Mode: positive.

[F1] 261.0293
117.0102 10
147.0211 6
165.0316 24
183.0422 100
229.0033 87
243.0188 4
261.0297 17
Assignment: Probably not a sample metabolite as such: calcium adduct ion, CaC8H13O7+. Estimated probability 0.67. RT = 150 s

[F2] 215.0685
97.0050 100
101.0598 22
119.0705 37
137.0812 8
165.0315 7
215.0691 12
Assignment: Ion formula probably C6H16O6P+. Estimated probability 0.68. RT = 147 s.
Peak formulas, by exact mass: 97.0050 CH6O3P+; 101.0598 C5H9O2+; 119.0705 C5H11O3+ (CH5O3P lost); 165.0315 C5H10O4P+ (CH6O2 lost); 215.0691 C6H16O6P+ (precursor)

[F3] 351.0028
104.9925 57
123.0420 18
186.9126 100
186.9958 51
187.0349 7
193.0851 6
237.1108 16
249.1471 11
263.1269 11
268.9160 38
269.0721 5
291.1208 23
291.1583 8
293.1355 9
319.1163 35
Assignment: Probably not a sample metabolite as such: salt cluster ion, C8H12O8Na5+. A better scan would help confirm this. Estimated probability 0.94. RT = 163 s

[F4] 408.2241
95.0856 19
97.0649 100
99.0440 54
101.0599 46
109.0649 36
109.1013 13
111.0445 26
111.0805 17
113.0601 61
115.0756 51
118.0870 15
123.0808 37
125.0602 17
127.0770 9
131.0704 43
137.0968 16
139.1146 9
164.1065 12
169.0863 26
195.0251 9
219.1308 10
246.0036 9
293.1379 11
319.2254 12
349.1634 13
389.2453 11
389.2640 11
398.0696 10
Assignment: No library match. Formula candidates: C18H34NO9+ (87% of fragment height). Assuming C18H34NO9+: assigned ions: 169.0863 C9H13O3+, 137.0968 C9H13O+, 131.0704 C6H11O3+, 125.0602 C7H9O2+, 123.0808 C8H11O+, 115.0756 C6H11O2+, 113.0601 C6H9O2+, 111.0805 C7H11O+, 111.0445 C6H7O2+, 109.1013 C8H13+, 109.0649 C7H9O+, 101.0599 C5H9O2+, 99.0440 C5H7O2+, 97.0649 C6H9O+, 95.0856 C7H11+. RT = 180 s

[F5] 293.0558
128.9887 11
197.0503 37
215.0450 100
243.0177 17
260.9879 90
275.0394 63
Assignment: Likely inorganic or metal-containing ion. A better scan would help confirm this. Estimated probability 0.78. RT = 158 s

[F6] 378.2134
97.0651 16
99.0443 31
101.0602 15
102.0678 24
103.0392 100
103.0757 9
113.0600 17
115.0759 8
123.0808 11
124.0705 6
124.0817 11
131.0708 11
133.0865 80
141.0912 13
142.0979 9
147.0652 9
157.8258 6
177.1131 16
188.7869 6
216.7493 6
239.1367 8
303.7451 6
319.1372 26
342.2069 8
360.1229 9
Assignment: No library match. Formula candidates: C17H32NO8+ (80% of fragment height). Assuming C17H32NO8+: fragment formulas: 177.1131 C8H17O4+, 147.0652 C6H11O4+, 141.0912 C8H13O2+, 133.0865 C6H13O3+, 131.0708 C6H11O3+, 123.0808 C8H11O+, 115.0759 C6H11O2+, 113.0600 C6H9O2+, 103.0757 C5H11O2+, 103.0392 C4H7O3+, 101.0602 C5H9O2+, 99.0443 C5H7O2+, 97.0651 C6H9O+. RT = 139 s

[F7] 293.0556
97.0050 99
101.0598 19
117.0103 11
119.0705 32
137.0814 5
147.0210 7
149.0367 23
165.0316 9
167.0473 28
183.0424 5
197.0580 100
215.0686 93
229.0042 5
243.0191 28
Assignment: Likely inorganic or metal-containing ion. A better scan would help confirm this. Estimated probability 0.78. RT = 149 s

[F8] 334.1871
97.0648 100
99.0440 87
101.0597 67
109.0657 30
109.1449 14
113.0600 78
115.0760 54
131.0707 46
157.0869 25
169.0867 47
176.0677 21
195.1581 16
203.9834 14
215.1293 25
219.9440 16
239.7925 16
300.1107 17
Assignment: Ion C15H28NO7+, likely [M+NH4]+ of C15H24O7; structure open. A better scan would help confirm this. Estimated probability 0.75. RT = 171 s.
Peak formulas, by exact mass: 97.0648 C6H9O+; 99.0440 C5H7O2+; 101.0597 C5H9O2+; 109.0657 C7H9O+; 113.0600 C6H9O2+; 115.0760 C6H11O2+; 131.0707 C6H11O3+; 157.0869 C8H13O3+; 169.0867 C9H13O3+; 215.1293 C11H19O4+

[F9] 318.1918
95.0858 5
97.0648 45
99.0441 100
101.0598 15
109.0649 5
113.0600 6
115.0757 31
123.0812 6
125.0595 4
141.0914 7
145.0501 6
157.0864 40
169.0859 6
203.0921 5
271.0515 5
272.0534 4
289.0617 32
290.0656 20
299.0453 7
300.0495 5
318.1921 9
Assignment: Ion C15H28NO6+, likely [M+NH4]+ of C15H24O6; structure open. Estimated probability 0.85. RT = 130 s.
Peak formulas, by exact mass: 95.0858 C7H11+; 97.0648 C6H9O+; 99.0441 C5H7O2+; 101.0598 C5H9O2+; 109.0649 C7H9O+; 113.0600 C6H9O2+; 115.0757 C6H11O2+; 123.0812 C8H11O+; 125.0595 C7H9O2+; 141.0914 C8H13O2+; 145.0501 C6H9O4+; 157.0864 C8H13O3+; 169.0859 C9H13O3+; 203.0921 C9H15O5+; 318.1921 C15H28NO6+ (precursor)
Possible structures for C15H24O6 [M+NH4]+ (probability): CC=COC1C(C2COC(C)(C)O2)OC2OC(C)(C)OC21: 0.11; something else: 0.89

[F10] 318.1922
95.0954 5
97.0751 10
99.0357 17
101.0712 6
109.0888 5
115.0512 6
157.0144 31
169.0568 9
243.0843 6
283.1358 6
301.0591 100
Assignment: The ion is C15H28NO6+. A better scan would help confirm this. Much of the strong signal is not assigned to this ion. RT = 174 s

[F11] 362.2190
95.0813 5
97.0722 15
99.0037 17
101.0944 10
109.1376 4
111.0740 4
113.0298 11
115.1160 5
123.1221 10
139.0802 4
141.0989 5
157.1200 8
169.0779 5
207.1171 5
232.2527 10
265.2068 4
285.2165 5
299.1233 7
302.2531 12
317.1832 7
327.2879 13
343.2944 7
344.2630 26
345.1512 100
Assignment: Ion formula probably C17H32NO7+. A better scan would help confirm this. Much of the strong signal is not assigned to this ion. RT = 174 s

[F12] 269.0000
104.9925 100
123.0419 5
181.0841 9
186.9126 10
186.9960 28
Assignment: Ion formula probably C10H7Cl2N4O+. A better scan would help confirm this. Much of the strong signal is not assigned to this ion. RT = 169 s

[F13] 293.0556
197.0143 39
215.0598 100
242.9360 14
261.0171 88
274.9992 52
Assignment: Likely inorganic or metal-containing ion. A better scan would help confirm this. Estimated probability 0.78. RT = 149 s

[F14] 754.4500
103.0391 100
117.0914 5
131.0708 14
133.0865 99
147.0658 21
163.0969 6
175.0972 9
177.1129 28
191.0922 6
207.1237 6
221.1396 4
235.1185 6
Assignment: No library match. Formula candidates: C36H69NO13P+ (100% of fragment height). Fragments with one fitting formula: 147.0658 C6H11O4+, 133.0865 C6H13O3+, 131.0708 C6H11O3+, 103.0391 C4H7O3+. RT = 138 s

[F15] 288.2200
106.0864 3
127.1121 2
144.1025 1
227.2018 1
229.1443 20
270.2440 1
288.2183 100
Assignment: Ion formula probably C15H30NO4+. Estimated probability 0.80. RT = 177 s.
Peak formulas, by exact mass: 106.0864 C4H12NO2+; 127.1121 C8H15O+; 144.1025 C7H14NO2+; 227.2018 C14H27O2+ (CH3NO2 lost); 229.1443 C12H21O4+ (C3H9N lost); 288.2183 C15H30NO4+ (precursor)

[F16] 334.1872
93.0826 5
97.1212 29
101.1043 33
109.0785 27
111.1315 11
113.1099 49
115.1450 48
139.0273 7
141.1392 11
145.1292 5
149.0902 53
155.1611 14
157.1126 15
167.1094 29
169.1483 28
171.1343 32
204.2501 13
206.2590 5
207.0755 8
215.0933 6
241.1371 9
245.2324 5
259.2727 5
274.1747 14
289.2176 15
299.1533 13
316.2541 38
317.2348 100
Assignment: Ion formula probably C15H28NO7+. A better scan would help confirm this. Much of the strong signal is not assigned to this ion. RT = 183 s

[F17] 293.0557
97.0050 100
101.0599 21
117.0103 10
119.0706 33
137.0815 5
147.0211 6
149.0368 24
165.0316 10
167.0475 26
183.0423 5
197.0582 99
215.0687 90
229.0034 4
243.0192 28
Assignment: Likely inorganic or metal-containing ion. A better scan would help confirm this. Estimated probability 0.78. RT = 140 s

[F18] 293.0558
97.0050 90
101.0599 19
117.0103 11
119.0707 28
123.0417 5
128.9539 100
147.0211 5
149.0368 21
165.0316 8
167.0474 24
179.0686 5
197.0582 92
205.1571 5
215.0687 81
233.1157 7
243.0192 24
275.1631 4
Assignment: Likely inorganic or metal-containing ion. A better scan would help confirm this. Estimated probability 0.78. RT = 157 s

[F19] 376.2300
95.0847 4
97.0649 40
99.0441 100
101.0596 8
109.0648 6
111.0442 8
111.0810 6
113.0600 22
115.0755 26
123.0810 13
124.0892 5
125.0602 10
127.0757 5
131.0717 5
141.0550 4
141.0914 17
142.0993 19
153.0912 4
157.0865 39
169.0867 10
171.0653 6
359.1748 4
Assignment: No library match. Formula candidates: C16H35NNaO7+ (94% of fragment height). If right, neutral C16H35NO7, [M+Na]+. Assuming C16H35NNaO7+: main product ions: 171.0653 C8H11O4+, 169.0867 C9H13O3+, 157.0865 C8H13O3+, 153.0912 C9H13O2+, 141.0914 C8H13O2+, 141.0550 C7H9O3+, 127.0757 C7H11O2+, 125.0602 C7H9O2+, 123.0810 C8H11O+, 115.0755 C6H11O2+, 113.0600 C6H9O2+, 111.0810 C7H11O+, 111.0442 C6H7O2+, 109.0648 C7H9O+, 101.0596 C5H9O2+, 99.0441 C5H7O2+, 97.0649 C6H9O+. RT = 179 s

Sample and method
Instrument: LTQ Velos ETD
This injection: run type: pooled QC; method: LC-MS/MS lipidomics positive mode
Title: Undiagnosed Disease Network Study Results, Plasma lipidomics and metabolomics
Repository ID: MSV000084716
